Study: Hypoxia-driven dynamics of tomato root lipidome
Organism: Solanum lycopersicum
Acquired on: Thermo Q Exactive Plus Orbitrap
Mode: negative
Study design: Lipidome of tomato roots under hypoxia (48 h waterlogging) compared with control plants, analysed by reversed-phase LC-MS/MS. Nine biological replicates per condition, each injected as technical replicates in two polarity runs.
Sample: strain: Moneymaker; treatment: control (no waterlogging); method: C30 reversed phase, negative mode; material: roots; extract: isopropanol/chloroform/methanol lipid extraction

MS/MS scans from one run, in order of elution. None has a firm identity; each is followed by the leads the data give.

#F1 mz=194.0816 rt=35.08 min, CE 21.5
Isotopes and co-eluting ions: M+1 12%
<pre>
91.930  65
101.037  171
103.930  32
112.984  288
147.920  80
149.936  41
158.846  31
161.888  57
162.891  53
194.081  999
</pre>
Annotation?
Likely inorganic or metal-containing ion. This scan alone may not settle the call. Estimated probability 0.78.

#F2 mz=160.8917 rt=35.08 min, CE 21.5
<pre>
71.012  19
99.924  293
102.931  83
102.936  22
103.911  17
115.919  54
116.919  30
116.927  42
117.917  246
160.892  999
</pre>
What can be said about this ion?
Likely inorganic or metal-containing ion. Estimated probability 0.80. The spectrum may be mixed.

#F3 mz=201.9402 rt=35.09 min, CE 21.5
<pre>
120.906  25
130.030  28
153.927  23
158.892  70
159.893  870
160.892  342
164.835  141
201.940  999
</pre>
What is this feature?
Likely inorganic or metal-containing ion. Estimated probability 0.80.

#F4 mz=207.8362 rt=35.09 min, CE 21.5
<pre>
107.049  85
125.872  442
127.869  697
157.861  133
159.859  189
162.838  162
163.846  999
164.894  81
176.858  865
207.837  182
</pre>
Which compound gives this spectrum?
Likely inorganic or metal-containing ion. Estimated probability 0.80. The spectrum may be mixed.

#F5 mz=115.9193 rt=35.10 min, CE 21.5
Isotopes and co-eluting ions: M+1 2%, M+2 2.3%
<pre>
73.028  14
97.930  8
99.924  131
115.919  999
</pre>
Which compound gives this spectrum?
Likely inorganic or metal-containing ion. This scan alone may not settle the call. Estimated probability 0.78.

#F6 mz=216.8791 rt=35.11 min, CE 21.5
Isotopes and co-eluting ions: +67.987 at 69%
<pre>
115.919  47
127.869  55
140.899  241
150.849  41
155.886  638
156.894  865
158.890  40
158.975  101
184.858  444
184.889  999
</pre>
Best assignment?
Likely inorganic or metal-containing ion. Estimated probability 0.80.

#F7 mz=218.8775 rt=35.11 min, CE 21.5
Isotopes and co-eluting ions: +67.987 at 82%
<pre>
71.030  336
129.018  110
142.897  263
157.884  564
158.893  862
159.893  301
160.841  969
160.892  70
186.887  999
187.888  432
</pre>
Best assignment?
Likely inorganic or metal-containing ion. Estimated probability 0.80.

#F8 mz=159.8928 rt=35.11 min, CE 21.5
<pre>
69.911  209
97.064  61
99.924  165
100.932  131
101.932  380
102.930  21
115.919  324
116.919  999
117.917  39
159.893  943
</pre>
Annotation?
Likely inorganic or metal-containing ion. Estimated probability 0.80. The spectrum may be mixed.

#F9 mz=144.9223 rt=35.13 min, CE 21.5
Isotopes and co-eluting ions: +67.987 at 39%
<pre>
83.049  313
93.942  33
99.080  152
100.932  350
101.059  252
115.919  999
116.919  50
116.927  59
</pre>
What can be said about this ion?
Likely inorganic or metal-containing ion. Estimated probability 0.80.

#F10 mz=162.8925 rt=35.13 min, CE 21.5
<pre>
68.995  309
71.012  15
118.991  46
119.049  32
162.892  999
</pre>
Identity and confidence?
Likely inorganic or metal-containing ion. This scan alone may not settle the call. Estimated probability 0.78.

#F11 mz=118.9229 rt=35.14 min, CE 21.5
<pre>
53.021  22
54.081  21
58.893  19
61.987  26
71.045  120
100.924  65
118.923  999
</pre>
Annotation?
Likely inorganic or metal-containing ion. This scan alone may not settle the call. Estimated probability 0.78. The spectrum may be mixed.

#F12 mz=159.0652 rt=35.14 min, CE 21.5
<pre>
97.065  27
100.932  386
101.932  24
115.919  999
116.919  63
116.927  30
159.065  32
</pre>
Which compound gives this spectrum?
Likely inorganic or metal-containing ion. Estimated probability 0.80. The spectrum may be mixed.

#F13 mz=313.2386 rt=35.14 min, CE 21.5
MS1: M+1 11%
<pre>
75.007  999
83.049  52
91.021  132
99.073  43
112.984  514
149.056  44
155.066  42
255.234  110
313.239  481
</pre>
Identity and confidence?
Likely formula C18H34O4 ([M-H]-, ion C18H33O4-). Much of the strong signal is not assigned to this ion.

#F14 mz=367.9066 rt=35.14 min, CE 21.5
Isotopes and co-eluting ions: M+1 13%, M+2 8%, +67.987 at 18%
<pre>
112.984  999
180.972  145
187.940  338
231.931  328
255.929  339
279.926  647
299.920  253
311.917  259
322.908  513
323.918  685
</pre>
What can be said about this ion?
Likely inorganic or metal-containing ion. Estimated probability 0.80.

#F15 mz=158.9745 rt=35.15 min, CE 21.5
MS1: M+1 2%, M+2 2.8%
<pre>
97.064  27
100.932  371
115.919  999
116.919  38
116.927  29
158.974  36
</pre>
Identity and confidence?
Likely inorganic or metal-containing ion. Estimated probability 0.80.

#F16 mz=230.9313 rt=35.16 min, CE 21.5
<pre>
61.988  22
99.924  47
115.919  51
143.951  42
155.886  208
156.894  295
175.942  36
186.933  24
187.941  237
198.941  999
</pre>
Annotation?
Likely inorganic or metal-containing ion. Estimated probability 0.80.

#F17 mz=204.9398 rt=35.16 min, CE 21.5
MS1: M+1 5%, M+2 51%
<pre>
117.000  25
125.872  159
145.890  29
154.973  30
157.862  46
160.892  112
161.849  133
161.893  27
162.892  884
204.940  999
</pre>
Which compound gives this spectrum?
Likely inorganic or metal-containing ion. Estimated probability 0.80.

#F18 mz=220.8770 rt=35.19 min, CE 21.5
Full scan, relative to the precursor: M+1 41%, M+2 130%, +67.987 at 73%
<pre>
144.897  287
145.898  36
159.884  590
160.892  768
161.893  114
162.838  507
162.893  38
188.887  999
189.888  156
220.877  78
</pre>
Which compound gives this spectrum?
Likely inorganic or metal-containing ion. Estimated probability 0.80.

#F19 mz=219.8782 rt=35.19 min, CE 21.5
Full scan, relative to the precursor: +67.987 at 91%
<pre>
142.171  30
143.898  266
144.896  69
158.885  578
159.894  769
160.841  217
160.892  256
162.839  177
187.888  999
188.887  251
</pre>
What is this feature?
Likely inorganic or metal-containing ion. Estimated probability 0.80.

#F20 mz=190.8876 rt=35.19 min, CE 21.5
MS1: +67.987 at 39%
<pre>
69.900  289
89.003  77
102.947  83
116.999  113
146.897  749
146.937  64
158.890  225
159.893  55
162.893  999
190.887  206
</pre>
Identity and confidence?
Likely inorganic or metal-containing ion. Estimated probability 0.80.

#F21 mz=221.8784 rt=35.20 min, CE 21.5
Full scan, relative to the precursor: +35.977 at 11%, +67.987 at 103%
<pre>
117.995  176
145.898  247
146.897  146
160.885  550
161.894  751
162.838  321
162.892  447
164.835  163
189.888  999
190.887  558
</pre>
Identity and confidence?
Likely inorganic or metal-containing ion. Estimated probability 0.80.

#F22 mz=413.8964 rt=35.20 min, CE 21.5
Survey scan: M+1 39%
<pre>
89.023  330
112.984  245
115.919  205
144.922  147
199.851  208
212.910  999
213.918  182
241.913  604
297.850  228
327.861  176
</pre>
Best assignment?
Likely inorganic or metal-containing ion. Estimated probability 0.80.

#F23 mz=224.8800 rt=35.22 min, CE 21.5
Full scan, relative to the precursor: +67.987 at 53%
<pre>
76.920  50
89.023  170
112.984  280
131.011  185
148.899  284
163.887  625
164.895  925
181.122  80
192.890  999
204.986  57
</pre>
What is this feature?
Likely inorganic or metal-containing ion. Estimated probability 0.80.

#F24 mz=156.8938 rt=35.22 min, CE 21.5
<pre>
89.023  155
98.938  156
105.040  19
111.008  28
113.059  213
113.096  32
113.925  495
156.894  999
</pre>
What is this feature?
Likely inorganic or metal-containing ion. Estimated probability 0.80. The spectrum may be mixed.

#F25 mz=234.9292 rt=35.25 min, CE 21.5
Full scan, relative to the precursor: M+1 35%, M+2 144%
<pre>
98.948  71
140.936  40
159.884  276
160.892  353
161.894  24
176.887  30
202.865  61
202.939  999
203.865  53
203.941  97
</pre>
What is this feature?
Likely inorganic or metal-containing ion. Estimated probability 0.80.

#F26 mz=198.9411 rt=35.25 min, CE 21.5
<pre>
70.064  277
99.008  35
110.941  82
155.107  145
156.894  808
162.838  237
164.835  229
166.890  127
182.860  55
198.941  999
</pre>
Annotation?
Likely inorganic or metal-containing ion. Estimated probability 0.80.

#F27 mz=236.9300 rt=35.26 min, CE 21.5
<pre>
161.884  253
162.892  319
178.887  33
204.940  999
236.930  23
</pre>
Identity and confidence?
Likely inorganic or metal-containing ion. Estimated probability 0.80.

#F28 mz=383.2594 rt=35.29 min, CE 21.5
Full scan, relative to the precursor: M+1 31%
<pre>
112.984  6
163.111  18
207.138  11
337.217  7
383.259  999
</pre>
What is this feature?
Likely formula C25H36O3 ([M-H]-, ion C25H35O3-).

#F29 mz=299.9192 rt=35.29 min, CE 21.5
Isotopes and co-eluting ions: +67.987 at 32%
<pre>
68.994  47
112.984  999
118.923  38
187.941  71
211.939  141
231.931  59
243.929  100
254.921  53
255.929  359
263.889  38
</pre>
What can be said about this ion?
Likely inorganic or metal-containing ion. Estimated probability 0.80.

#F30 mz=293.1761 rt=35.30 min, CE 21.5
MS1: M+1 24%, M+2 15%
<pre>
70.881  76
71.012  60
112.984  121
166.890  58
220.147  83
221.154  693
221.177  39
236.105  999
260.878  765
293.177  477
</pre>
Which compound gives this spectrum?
Likely formula C17H26O4 ([M-H]-, ion C17H25O4-). This scan alone may not settle the call. Estimated probability 0.86.
Assigned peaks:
221.154 C14H21O2- (C3H4O2 lost)
236.105 C13H16O4-•
293.177 C17H25O4- (precursor)

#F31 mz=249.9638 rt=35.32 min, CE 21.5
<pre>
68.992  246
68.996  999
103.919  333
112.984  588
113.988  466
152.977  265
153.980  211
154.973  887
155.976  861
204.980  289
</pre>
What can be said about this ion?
Likely inorganic or metal-containing ion. Estimated probability 0.80. The spectrum may be mixed.

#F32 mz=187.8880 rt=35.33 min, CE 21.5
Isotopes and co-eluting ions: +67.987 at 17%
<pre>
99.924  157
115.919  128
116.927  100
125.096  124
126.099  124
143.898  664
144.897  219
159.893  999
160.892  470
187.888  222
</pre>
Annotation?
Likely inorganic or metal-containing ion. Estimated probability 0.80.

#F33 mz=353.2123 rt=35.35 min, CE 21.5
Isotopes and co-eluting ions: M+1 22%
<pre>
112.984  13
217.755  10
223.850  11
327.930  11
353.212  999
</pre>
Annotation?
Best ion formula, uncertain: C23H29O3-. This scan alone may not settle the call.

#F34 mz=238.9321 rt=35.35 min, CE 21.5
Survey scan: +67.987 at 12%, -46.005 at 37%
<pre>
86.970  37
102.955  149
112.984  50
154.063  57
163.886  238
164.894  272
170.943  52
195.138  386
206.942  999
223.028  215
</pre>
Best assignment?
Likely inorganic or metal-containing ion. Estimated probability 0.80.
